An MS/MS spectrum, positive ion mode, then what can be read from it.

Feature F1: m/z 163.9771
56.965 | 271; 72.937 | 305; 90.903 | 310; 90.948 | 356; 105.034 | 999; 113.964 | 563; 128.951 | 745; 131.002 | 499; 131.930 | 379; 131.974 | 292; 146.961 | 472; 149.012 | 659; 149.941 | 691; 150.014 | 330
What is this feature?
Reads as inorganic or metal-containing ion. Elutes at 0.7 min.

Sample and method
Instrument: Q Exactive
Run type: blank
Method: LC-MS/MS, Q Exactive, DDA
Study: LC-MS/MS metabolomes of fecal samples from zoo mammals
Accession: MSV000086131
